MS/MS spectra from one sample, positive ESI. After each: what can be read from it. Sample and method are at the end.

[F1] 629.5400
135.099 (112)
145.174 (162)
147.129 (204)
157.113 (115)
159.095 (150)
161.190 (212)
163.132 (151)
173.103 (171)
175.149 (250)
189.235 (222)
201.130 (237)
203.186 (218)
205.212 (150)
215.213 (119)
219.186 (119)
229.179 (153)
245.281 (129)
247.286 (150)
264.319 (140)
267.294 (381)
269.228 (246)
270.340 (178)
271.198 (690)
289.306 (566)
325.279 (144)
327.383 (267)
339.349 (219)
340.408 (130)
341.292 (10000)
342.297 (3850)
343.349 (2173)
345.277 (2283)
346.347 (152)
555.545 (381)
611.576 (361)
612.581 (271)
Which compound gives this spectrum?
Tentative formulas, best first: C36H73N2O6+ (score 0.17, explains 42%). Retention 76.1 min.

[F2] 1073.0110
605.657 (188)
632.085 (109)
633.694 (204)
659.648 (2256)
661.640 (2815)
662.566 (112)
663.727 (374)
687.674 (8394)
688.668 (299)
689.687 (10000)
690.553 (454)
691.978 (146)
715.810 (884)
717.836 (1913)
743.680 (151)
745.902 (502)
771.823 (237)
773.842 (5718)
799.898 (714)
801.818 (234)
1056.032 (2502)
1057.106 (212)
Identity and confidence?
Ion formula probably C69H134NO6+. Retention 76.8 min.

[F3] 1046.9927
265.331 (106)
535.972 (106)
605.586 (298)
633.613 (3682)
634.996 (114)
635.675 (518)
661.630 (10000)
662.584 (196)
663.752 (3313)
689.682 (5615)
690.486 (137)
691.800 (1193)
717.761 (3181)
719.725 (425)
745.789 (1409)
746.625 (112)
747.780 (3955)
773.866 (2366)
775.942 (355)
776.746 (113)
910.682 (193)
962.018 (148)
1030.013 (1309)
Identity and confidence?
Ion formula probably C67H132NO6+. This scan alone may not settle the call. Retention 77.5 min.

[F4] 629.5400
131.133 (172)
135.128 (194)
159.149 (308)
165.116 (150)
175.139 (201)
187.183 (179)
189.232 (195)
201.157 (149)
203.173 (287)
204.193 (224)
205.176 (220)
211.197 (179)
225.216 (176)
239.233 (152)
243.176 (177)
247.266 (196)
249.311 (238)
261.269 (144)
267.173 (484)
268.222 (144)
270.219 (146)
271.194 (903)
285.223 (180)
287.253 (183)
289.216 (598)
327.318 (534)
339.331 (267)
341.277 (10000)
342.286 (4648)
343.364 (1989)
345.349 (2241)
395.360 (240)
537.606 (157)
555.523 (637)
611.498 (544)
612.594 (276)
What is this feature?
Tentative formulas, best first: C36H73N2O6+ (score 0.19, explains 48%). Retention 78.2 min.

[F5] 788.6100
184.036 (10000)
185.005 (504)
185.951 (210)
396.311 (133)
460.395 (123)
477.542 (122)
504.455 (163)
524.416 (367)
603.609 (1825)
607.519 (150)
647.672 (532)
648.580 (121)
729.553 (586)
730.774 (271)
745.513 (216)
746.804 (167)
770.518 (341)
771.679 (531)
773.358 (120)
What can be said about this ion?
A weak lead: PC 36:1, C44H86NO8P, [M+H]+. This scan alone may not settle the call. Confidence 0.66. Retention 79.6 min.
Peak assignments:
  184.036: C4H11NO5P+

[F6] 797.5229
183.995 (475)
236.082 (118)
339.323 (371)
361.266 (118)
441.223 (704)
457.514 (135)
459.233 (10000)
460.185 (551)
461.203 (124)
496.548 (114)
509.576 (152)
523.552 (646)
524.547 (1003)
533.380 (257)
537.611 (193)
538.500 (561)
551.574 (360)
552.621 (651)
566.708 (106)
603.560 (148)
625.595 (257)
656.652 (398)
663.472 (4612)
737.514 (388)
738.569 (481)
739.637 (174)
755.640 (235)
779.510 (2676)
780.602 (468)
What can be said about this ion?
Ion C42H79NaO10P+, likely [M+Na]+ of C42H79O10P; structure open. Class: Glycerophospholipids. This scan alone may not settle the call. Confidence 0.74. Retention 80.6 min.
Peak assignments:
  441.223: C19H38O9P+
  459.233: C19H40O10P+
  663.472: C39H68O6P+ loss of C3H11NaO4

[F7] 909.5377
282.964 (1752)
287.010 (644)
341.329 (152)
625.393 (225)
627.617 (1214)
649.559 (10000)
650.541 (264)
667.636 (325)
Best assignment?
Ion formula probably C47H83NaO13P+. This scan alone may not settle the call. Confidence 0.70. Retention 81.1 min.
Peak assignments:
  287.010: C5H13NaO10P+

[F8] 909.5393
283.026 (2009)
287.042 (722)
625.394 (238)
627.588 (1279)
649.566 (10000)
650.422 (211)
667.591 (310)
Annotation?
Ion formula probably C47H83NaO13P+. Another ion of the same compound would help confirm this. Retention 82.1 min.

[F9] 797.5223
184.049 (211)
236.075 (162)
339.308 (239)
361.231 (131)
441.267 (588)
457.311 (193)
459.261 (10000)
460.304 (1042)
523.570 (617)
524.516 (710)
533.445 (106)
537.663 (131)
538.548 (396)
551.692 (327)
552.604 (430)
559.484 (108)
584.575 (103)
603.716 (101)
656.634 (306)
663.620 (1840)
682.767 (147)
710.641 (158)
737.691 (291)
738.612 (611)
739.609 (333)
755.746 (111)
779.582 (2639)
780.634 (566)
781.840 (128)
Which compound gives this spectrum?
Ion formula probably C42H79NaO10P+. This scan alone may not settle the call. Retention 85.1 min.

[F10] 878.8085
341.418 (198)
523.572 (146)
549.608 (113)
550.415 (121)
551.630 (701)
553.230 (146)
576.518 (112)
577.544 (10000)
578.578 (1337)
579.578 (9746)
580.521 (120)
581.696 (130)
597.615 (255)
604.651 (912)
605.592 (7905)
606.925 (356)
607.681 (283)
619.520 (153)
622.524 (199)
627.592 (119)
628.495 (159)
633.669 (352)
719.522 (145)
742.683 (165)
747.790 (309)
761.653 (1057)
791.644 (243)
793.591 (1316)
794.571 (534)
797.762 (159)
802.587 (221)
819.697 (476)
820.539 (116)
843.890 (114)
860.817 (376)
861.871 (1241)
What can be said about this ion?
Ion formula probably C55H108NO6+. Retention 86.4 min.

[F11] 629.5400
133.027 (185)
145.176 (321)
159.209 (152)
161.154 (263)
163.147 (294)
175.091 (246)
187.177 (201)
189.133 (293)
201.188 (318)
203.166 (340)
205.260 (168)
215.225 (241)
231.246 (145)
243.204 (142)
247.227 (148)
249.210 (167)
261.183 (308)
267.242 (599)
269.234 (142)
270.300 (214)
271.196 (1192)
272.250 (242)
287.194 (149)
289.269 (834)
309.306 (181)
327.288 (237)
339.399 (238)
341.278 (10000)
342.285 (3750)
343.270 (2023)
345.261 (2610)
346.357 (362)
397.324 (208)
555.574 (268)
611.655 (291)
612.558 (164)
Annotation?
Tentative formulas, best first: C36H73N2O6+ (score 0.19, explains 55%). Retention 86.8 min.

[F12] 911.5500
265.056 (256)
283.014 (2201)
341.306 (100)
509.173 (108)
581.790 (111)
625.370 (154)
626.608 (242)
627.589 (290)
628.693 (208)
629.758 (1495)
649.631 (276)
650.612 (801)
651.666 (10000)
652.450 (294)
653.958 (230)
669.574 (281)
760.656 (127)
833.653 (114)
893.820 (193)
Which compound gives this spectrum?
Ion formula probably C47H85NaO13P+. This scan alone may not settle the call. Much of the strong signal is not assigned to this ion. Retention 87.3 min.

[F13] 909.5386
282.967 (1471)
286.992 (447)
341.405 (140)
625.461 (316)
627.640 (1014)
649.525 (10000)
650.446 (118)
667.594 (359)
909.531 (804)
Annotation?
Ion formula probably C49H82O13P+. This scan alone may not settle the call. Confidence 0.70. Retention 88.7 min.
Peak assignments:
  282.967: C3H8O13P+
  286.992: C10H8O8P+
  649.525: C40H74O4P+

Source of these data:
Sample origin: Homo sapiens
Acquired on: LTQ Orbitrap Velos
Preparation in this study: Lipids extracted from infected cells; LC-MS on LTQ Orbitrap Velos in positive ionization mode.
Dose: MOI 5
Treatment: mock infection
Strain: 2B4
Method: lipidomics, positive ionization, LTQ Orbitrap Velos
Time: 0 h post-infection
Material: cells
Title: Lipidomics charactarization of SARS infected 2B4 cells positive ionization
